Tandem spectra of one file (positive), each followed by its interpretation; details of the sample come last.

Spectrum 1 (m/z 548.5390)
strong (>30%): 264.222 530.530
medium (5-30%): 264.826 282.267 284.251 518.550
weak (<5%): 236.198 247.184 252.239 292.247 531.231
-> Ion formula C36H70NO2+; adduct and structure open. This scan alone may not settle the call. Much of the strong signal is not assigned to this ion. It comes off at 3035 s.

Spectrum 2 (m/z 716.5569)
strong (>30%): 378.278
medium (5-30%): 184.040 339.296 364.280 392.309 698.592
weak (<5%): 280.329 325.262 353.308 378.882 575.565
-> Ion C40H79NO7P+, likely [M+H]+ of C40H78NO7P; structure open. Class: Glycerophospholipids. This scan alone may not settle the call. It comes off at 3055 s.
Annotated peaks: 184.040 = C11H6NO2+

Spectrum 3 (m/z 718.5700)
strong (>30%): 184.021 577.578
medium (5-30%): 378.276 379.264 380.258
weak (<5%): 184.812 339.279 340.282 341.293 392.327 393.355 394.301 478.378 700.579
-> Tentative composition C40H81NO7P+. This scan alone may not settle the call. Much of the strong signal is not assigned to this ion. It comes off at 3056 s.

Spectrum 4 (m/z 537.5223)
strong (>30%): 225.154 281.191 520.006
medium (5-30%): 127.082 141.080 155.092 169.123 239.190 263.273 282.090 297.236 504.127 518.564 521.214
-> Small ions: 169.123 C10H17O2+. It comes off at 3061 s.

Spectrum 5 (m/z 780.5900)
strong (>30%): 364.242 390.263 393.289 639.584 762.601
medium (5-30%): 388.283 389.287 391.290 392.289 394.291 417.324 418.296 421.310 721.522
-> Tentative composition C45H83NO7P+. Class: Glycerophospholipids. It comes off at 3063 s.
Annotated peaks: 639.584 = C40H80O3P+ (C5H3NO4 lost); 421.310 = C29H41O2+; 418.296 = C25H40NO4+; 417.324 = C26H43NO3+•; 393.289 = C23H39NO4+•; 390.263 = C23H36NO4+

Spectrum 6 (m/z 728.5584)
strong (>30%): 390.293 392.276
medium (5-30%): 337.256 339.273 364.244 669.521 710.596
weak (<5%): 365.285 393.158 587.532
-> Tentative composition C41H79NO7P+. This scan alone may not settle the call. It comes off at 3066 s.

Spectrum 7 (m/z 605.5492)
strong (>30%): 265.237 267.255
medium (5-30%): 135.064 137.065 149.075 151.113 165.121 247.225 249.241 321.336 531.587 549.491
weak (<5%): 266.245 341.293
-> Ion formula C39H73O4+; adduct and structure open. This scan alone may not settle the call. Much of the strong signal is not assigned to this ion. It comes off at 3075 s.

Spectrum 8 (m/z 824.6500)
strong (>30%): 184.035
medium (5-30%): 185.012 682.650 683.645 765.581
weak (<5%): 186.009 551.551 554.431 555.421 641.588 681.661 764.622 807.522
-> Tentative composition C48H91NO7P+. This scan alone may not settle the call. It comes off at 3076 s.

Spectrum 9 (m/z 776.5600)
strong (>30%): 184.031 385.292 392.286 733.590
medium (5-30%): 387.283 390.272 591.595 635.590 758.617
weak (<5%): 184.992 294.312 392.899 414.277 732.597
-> Tentative composition C45H79NO7P+. This scan alone may not settle the call. It comes off at 3077 s.

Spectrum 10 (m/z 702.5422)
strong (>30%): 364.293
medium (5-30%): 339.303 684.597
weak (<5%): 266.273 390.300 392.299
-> Tentative composition C39H77NO7P+. This scan alone may not settle the call. Much of the strong signal is not assigned to this ion. It comes off at 3083 s.

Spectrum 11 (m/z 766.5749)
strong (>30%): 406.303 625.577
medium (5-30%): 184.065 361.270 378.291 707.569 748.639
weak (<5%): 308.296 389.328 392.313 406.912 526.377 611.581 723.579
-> Tentative composition C44H81NO7P+. It comes off at 3086 s.

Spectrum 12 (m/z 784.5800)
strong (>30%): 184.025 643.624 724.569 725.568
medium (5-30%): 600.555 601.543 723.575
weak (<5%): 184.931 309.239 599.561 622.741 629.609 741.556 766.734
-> Tentative composition C44H83NO8P+. This scan alone may not settle the call. It comes off at 3089 s.

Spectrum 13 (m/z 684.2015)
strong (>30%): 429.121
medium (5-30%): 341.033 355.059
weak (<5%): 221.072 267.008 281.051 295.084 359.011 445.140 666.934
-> Likely siloxane background ion. This scan alone may not settle the call. It comes off at 3092 s.

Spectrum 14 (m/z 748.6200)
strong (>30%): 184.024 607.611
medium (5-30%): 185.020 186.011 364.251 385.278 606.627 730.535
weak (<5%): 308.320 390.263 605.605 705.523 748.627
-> Ion formula C42H87NO7P+; adduct and structure open. This scan alone may not settle the call. It comes off at 3093 s.

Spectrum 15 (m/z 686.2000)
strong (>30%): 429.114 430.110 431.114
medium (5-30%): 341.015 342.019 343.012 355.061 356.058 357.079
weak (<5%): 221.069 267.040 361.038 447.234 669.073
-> Likely siloxane background ion. This scan alone may not settle the call. It comes off at 3096 s.

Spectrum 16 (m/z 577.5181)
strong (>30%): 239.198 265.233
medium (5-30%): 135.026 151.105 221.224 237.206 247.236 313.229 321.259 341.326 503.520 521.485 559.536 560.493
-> Ion formula C37H69O4+; adduct and structure open. This scan alone may not settle the call. Much of the strong signal is not assigned to this ion. It comes off at 3104 s.

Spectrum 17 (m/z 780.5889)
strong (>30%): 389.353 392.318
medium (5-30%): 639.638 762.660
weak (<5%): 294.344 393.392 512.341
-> Tentatively the lipid PE O-40:5 (C45H82NO7P, [M+H]+). It comes off at 3124 s.
Annotated peaks: 392.318 = C24H42NO3+

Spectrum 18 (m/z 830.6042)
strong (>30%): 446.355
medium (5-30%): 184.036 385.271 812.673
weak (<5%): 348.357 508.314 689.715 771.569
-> Tentative composition C49H85NO7P+. Class: Glycerophospholipids. This scan alone may not settle the call. It comes off at 3127 s.
Annotated peaks: 385.271 = C18H42O6P+; 184.036 = C4H11NO5P+

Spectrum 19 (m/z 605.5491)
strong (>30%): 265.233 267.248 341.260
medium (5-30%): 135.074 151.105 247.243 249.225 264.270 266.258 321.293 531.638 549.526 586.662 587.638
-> Tentative composition C39H73O4+. Much of the strong signal is not assigned to this ion. It comes off at 3138 s.

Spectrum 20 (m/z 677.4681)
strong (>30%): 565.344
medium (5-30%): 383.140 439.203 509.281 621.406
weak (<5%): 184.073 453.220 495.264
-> Tentative composition C43H66O4P+. It comes off at 3139 s.
Annotated peaks: 621.406 = C39H58O4P+ (C4H8 lost); 565.344 = C35H50O4P+ (C8H16 lost); 509.281 = C31H42O4P+ (C12H24 lost); 439.203 = C26H32O4P+; 383.140 = C22H24O4P+

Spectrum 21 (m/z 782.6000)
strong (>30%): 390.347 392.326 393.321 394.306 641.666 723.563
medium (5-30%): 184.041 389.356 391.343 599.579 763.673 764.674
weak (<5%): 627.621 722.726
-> Tentative composition C45H85NO7P+. This scan alone may not settle the call. It comes off at 3148 s.

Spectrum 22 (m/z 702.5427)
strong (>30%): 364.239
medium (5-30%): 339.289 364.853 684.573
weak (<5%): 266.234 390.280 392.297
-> Ion C39H77NO7P+, likely [M+H]+ of C39H76NO7P; structure open. Class: Glycerophospholipids. This scan alone may not settle the call. It comes off at 3150 s.
Annotated peaks: 339.289 = C21H39O3+

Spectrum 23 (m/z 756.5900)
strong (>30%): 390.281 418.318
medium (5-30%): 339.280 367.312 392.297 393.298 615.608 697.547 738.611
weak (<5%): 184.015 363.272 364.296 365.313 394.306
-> Tentative composition C43H83NO7P+. Class: Glycerophospholipids. This scan alone may not settle the call. It comes off at 3151 s.
Annotated peaks: 615.608 = C42H79O2+ (CH4NO5P lost); 393.298 = C24H41O4+; 390.281 = C27H36NO+

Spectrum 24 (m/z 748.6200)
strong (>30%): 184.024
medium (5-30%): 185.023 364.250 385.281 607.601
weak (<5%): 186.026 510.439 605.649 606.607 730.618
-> Tentative composition C42H87NO7P+. This scan alone may not settle the call. It comes off at 3154 s.

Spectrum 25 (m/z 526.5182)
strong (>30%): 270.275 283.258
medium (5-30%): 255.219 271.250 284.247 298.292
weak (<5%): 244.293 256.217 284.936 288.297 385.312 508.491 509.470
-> Ion formula C33H68NO3+; adduct and structure open. This scan alone may not settle the call. Much of the strong signal is not assigned to this ion. It comes off at 3155 s.

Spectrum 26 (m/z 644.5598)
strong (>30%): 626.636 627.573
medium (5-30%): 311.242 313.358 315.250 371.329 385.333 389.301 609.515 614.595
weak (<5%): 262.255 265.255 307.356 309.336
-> Tentative composition C41H74NO4+. This scan alone may not settle the call. Much of the strong signal is not assigned to this ion. It comes off at 3155 s.

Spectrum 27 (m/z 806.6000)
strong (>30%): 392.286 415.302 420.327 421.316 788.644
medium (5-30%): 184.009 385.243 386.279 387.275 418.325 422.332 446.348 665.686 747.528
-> Tentative composition C47H85NO7P+. This scan alone may not settle the call. It comes off at 3159 s.

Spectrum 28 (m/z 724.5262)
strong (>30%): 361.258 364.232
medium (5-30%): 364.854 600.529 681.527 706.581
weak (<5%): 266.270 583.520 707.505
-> Tentative composition C41H75NO7P+. Class: Glycerophospholipids. This scan alone may not settle the call. It comes off at 3160 s.

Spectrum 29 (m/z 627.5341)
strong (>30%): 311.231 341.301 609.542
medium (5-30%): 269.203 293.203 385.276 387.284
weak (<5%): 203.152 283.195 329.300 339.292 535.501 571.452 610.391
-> Ion formula C41H71O4+; adduct and structure open. This scan alone may not settle the call. Much of the strong signal is not assigned to this ion. It comes off at 3171 s.

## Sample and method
Source: Homo sapiens
Mass spectrometer: LTQ Orbitrap Velos
Preparation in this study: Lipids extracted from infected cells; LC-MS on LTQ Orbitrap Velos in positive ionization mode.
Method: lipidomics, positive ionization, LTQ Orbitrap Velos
Strain: 2B4
Treatment: icSARS-CoV delta ORF6 mutant infection
Dose: MOI 5
Material: cells
Time: 48 h post-infection
Dataset: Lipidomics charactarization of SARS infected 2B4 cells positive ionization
Tags: proteomics
Repository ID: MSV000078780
